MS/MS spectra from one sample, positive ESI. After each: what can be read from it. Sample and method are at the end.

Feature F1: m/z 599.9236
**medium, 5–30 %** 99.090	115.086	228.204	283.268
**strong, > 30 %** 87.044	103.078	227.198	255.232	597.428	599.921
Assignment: Fragments with one fitting formula: 115.086 C5H11N2O+, 87.044 C4H7O2+. RT 9.0 min.

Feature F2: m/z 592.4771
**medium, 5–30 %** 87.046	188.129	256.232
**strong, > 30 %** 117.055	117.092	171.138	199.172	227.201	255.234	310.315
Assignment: Best ion formula, uncertain: C32H66NO8+. A better scan would help confirm this. RT 8.7 min.

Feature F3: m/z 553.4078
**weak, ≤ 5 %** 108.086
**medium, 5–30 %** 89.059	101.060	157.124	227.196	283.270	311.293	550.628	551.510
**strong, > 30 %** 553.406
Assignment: Best ion formula, uncertain: C30H58NaO7+. A better scan would help confirm this. RT 8.7 min.

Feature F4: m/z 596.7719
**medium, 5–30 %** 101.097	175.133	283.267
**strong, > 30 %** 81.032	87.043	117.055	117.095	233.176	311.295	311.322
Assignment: Fragments with one fitting formula: 117.055 C5H9O3+, 101.097 C6H13O+. RT 8.7 min.

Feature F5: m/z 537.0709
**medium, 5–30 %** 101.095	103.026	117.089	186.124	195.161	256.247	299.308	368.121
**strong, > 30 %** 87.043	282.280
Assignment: Fragments with one fitting formula: 87.043 C4H7O2+. RT 8.7 min.

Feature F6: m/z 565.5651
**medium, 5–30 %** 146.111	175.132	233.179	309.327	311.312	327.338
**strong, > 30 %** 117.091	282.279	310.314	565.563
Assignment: Best ion formula, uncertain: C36H73N2O2+. RT 8.9 min.

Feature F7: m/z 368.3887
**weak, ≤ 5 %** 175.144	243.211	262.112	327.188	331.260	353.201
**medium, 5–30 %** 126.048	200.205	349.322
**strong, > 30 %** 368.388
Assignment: Best ion formula, uncertain: C24H50NO+. A better scan would help confirm this. RT 8.8 min.

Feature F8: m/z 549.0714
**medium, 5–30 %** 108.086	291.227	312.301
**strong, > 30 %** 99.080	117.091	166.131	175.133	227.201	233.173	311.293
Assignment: Fragments with one fitting formula: 117.091 C6H13O2+. RT 8.7 min.

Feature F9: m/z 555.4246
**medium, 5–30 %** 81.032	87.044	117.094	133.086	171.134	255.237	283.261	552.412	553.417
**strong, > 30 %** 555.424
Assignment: Composition C30H60NaO7+; not identified further. A better scan would help confirm this. RT 8.7 min.

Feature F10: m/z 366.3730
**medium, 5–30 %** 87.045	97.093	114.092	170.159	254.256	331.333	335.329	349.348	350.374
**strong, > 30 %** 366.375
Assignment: Mass differences fit CH5N to 335.329. Fragments with one fitting formula: 114.092 C6H12NO+, 87.045 C4H7O2+. RT 8.9 min.

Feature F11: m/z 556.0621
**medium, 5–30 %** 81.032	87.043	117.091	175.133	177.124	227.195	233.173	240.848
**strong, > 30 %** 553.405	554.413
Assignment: Fragments with one fitting formula: 117.091 C6H13O2+, 87.043 C4H7O2+. RT 8.7 min.

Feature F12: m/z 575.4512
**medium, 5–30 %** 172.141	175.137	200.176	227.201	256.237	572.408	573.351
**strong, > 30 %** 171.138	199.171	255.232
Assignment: Best ion formula, uncertain: C32H63O8+. A better scan would help confirm this. (p = 0.82). RT 8.7 min.
Peak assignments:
- 255.232 = C16H31O2+
- 227.201 = C14H27O2+
- 171.138 = C10H19O2+

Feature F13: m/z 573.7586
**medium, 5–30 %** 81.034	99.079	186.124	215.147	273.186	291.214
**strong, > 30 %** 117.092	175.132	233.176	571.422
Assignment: Fragments with one fitting formula: 117.092 C6H13O2+. RT 8.9 min.

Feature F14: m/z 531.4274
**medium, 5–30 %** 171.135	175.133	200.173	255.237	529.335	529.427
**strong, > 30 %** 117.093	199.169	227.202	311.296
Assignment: Best ion formula, uncertain: C30H59O7+. A better scan would help confirm this. RT 8.7 min.

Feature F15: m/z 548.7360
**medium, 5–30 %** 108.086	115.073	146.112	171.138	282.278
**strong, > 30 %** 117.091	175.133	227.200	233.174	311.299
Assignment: No confident match or formula. RT 8.8 min.

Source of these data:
Source: Homo sapiens
MS platform: maXis impact HD
Preparation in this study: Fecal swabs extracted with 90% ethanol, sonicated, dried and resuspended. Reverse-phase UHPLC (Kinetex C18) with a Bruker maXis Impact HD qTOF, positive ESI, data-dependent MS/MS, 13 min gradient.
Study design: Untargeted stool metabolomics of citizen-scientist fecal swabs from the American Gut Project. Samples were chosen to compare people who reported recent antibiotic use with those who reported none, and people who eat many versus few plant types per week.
Material: stool (fecal swab)
Extract: 90% ethanol-water
Method: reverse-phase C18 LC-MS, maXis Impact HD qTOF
Dataset: American Gut Phase 1 - Metabolomics
Keywords: human, stool, fecal, metabolome
